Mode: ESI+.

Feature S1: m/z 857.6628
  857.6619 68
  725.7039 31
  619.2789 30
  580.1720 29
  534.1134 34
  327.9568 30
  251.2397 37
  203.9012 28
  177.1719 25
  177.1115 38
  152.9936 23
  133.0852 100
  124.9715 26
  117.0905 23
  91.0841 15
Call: Not annotated. Elutes at 1.8 min. Collision energy 35.

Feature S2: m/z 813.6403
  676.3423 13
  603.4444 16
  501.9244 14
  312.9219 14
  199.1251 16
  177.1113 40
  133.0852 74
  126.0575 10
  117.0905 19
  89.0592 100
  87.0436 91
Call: Unknown. Elutes at 1.8 min. Collision energy 35.

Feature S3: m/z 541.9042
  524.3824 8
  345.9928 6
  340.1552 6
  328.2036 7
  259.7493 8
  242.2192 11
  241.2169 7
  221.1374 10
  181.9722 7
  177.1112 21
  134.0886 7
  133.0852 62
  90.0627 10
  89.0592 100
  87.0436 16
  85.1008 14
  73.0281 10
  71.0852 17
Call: Not annotated. Elutes at 1.8 min. Collision energy 35.

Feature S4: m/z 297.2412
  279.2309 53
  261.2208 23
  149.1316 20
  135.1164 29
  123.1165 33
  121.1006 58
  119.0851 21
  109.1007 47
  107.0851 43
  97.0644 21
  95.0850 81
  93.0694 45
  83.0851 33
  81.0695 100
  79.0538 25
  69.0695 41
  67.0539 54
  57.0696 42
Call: Tentatively the lipid FA 18:1;O2 (C18H34O4, [M+H-H2O]+). Elutes at 1.8 min. Collision energy 35.
Peak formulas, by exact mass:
57.0696 C4H9+
67.0539 C5H7+
69.0695 C5H9+
79.0538 C6H7+
81.0695 C6H9+
83.0851 C6H11+
93.0694 C7H9+
95.0850 C7H11+
97.0644 C6H9O+
107.0851 C8H11+
109.1007 C8H13+
119.0851 C9H11+
121.1006 C9H13+
123.1165 C9H15+
135.1164 C10H15+
149.1316 C11H17+
261.2208 C18H29O+ (2 H2O lost)
279.2309 C18H31O2+ (H2O lost)

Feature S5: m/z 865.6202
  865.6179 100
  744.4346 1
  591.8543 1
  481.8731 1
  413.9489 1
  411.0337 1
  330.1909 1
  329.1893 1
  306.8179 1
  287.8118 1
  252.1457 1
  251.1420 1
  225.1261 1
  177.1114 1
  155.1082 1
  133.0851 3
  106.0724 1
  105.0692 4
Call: No annotation. Elutes at 1.8 min. Collision energy 35.

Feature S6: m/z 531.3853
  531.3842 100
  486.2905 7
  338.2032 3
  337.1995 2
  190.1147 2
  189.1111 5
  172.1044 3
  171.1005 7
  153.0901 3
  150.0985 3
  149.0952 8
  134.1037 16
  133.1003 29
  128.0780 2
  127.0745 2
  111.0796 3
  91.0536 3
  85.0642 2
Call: Unknown. The spectrum may be mixed. Elutes at 1.8 min. Collision energy 35.

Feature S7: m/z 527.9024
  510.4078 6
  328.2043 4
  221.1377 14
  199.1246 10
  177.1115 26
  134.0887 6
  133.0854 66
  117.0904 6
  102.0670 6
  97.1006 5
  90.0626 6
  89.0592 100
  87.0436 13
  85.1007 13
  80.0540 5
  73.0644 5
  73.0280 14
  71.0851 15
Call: Unknown. The spectrum may be mixed. Elutes at 1.8 min. Collision energy 35.

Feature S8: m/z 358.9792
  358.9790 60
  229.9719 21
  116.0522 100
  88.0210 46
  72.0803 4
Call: Reads as aluminium adduct ion (AlC15H8O7S+). Elutes at 1.7 min. Collision energy 35.

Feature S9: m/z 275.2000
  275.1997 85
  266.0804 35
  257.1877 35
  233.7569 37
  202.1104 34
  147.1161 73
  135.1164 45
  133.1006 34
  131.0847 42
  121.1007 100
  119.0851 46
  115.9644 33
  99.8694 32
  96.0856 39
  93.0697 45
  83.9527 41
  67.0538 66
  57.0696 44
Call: Tentative composition C18H27O2+. Elutes at 1.8 min. Collision energy 35.
Peak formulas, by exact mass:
57.0696 C4H9+
67.0538 C5H7+
93.0697 C7H9+
119.0851 C9H11+
121.1007 C9H13+
131.0847 C10H11+
133.1006 C10H13+
135.1164 C10H15+
147.1161 C11H15+
275.1997 precursor

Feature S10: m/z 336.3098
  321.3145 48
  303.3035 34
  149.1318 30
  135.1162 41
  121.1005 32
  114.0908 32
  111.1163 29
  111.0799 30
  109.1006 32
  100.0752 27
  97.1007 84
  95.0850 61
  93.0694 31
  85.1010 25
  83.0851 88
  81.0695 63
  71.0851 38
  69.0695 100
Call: Tentative composition C18H42NO4+. Elutes at 1.7 min. Collision energy 35.
Peak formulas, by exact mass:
69.0695 C5H9+
71.0851 C5H11+
81.0695 C6H9+
83.0851 C6H11+
85.1010 C6H13+
93.0694 C7H9+
95.0850 C7H11+
97.1007 C7H13+
109.1006 C8H13+
111.0799 C7H11O+
111.1163 C8H15+
121.1005 C9H13+
135.1162 C10H15+
149.1318 C11H17+

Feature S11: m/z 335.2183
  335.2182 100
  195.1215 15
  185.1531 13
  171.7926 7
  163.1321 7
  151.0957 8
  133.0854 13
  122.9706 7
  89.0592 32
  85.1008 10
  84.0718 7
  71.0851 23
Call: Tentative composition C18H32NaO4+. A better scan would help confirm this. The spectrum may be mixed. Elutes at 1.8 min. Collision energy 35.
Peak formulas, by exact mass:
71.0851 C5H11+
85.1008 C6H13+
151.0957 C6H15O4+
163.1321 C8H19O3+
185.1531 C11H21O2+
335.2182 precursor

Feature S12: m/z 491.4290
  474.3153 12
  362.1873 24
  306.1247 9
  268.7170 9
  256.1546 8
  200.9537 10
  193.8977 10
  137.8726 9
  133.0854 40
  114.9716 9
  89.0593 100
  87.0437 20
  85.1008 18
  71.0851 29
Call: [M+H]+ of C28H58O6; a weak lead is 2-[2-[2-[2-(2-octadecoxyethoxy)ethoxy]ethoxy]ethoxy]ethanol, CCCCCCCCCCCCCCCCCCOCCOCCOCCOCCOCCO or something close to it. The spectrum may be mixed. Elutes at 1.7 min. Collision energy 35.
Possible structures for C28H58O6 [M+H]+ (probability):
0.62 2-[2-[2-[2-(2-octadecoxyethoxy)ethoxy]ethoxy]ethoxy]ethanol, CCCCCCCCCCCCCCCCCCOCCOCCOCCOCCOCCO
0.38 other
Peak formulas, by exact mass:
71.0851 C5H11+
85.1008 C6H13+
87.0437 C4H7O2+

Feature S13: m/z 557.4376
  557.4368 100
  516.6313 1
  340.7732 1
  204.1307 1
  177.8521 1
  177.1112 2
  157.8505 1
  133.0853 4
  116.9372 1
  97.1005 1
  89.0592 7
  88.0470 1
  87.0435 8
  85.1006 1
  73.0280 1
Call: Ranked ion formulas (unconfirmed): C32H61O7+ (68% of fragment height). The spectrum may be mixed. Elutes at 1.7 min. Collision energy 35.

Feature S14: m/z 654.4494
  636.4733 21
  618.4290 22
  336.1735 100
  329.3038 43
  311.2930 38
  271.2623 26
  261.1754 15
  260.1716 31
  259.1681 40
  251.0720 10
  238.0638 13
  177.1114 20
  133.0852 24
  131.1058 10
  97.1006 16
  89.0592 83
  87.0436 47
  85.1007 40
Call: Tentative composition C43H60NO4+. The call may need more than this one scan. The spectrum may be mixed. Elutes at 1.7 min. Collision energy 35.
Peak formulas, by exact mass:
85.1007 C6H13+
87.0436 C4H7O2+
97.1006 C7H13+
131.1058 C7H15O2+
259.1681 C17H23O2+
271.2623 C17H35O2+
311.2930 C20H39O2+
329.3038 C20H41O3+
336.1735 C25H22N+
618.4290 C43H56NO2+ (2 H2O lost)

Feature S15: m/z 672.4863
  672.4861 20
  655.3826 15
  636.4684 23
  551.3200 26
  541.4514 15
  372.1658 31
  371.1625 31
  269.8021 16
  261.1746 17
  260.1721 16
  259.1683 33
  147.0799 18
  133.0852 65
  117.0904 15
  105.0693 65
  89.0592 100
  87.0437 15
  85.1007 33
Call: C33H70NO12+; most likely C33H66O12 as [M+NH4]+. No structure assigned. A better scan would help confirm this. The spectrum may be mixed. Elutes at 1.7 min. Collision energy 35.
Possible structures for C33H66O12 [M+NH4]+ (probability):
0.13 CCCCCCCCCCCCOCCOCCOCCOCCOCCOCCOCCOCCOCCOCCC(=O)O
0.08 CCCCCCCCCCCCOCCOCCOCCOCCOCCOCCOCCOCCOCCOCC(=O)OC
0.06 CCCCCCCCCCCOCCOCCOCCOCCOCCOCCOCCOCCOCCOCCC(=O)OC (in silico)
0.73 other
Peak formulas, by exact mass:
85.1007 C6H13+
87.0437 C4H7O2+
89.0592 C4H9O2+
105.0693 C8H9+
117.0904 C6H13O2+
133.0852 C6H13O3+
147.0799 C10H11O+
259.1683 C17H23O2+
672.4861 precursor

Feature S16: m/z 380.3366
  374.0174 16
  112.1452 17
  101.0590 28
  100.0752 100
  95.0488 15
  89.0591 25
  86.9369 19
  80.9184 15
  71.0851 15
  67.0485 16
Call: Not annotated. Elutes at 1.8 min. Collision energy 35.

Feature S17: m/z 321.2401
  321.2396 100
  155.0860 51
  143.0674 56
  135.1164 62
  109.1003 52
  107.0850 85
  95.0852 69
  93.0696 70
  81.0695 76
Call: Tentative composition C20H33O3+. A better scan would help confirm this. Elutes at 1.7 min. Collision energy 35.
Peak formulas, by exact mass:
81.0695 C6H9+
93.0696 C7H9+
95.0852 C7H11+
107.0850 C8H11+
109.1003 C8H13+
135.1164 C10H15+
321.2396 precursor

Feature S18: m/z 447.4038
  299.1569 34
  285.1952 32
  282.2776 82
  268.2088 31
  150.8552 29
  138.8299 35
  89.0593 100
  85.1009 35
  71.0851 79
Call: Tentative composition C26H55O5+. A better scan would help confirm this. Elutes at 1.7 min. Collision energy 35.

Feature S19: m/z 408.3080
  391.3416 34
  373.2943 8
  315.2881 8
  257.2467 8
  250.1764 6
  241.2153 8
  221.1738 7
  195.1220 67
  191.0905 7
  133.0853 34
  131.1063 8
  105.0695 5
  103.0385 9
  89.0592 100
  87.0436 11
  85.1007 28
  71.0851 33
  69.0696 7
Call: No confident match or formula. The spectrum may be mixed. Elutes at 1.7 min. Collision energy 35.

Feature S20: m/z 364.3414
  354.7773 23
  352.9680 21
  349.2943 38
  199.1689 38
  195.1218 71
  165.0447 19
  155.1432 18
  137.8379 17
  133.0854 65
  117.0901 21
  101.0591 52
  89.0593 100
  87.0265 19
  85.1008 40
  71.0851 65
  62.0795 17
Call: Tentative composition C20H46NO4+. This ion alone may not settle the call. Elutes at 1.8 min. Collision energy 35.
Peak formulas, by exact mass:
71.0851 C5H11+
85.1008 C6H13+
101.0591 C5H9O2+
117.0901 C6H13O2+
155.1432 C10H19O+
199.1689 C12H23O2+

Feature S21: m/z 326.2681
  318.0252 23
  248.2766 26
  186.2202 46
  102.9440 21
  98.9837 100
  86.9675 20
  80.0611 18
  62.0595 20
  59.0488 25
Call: Composition C19H36NO3+; not identified further. A better scan would help confirm this. Elutes at 1.8 min. Collision energy 35.

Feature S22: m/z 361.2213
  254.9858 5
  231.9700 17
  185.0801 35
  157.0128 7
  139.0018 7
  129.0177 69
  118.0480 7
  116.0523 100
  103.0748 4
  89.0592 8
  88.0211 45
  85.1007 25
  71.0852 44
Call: Composition C18H33O7+; not identified further. Likely class: Carboxylic acids and derivatives. The spectrum may be mixed. Elutes at 1.7 min. Collision energy 35.
Peak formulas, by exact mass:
71.0852 C5H11+
85.1007 C6H13+
89.0592 C4H9O2+
103.0748 C5H11O2+
129.0177 C5H5O4+
157.0128 C6H5O5+
185.0801 C9H13O4+

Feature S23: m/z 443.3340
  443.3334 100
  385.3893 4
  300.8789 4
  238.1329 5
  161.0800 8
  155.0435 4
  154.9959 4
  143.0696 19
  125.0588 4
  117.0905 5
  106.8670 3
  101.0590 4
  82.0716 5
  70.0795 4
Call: Ranked ion formulas (unconfirmed): C25H47O6+ (45% of fragment height). Elutes at 1.8 min. Collision energy 35.

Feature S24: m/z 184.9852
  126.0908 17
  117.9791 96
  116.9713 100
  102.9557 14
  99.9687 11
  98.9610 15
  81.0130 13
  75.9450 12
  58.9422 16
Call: Likely inorganic or metal-containing ion. Elutes at 1.7 min. Collision energy 35.

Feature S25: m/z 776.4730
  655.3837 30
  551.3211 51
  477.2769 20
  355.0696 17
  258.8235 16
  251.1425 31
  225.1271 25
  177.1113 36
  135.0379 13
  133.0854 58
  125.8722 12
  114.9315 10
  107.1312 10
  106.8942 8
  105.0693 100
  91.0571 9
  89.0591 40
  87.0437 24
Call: Unknown. Elutes at 1.7 min. Collision energy 35.

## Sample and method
Sample origin: Homo sapiens
MS platform: Obitrap ID-X Tribrid
Method: HILIC, positive ESI, metabolomics
Material: tibial bone
Clinical group: deceased body donor
Time: 790 days post-mortem
Decomposition stage: Skeletonised
Project: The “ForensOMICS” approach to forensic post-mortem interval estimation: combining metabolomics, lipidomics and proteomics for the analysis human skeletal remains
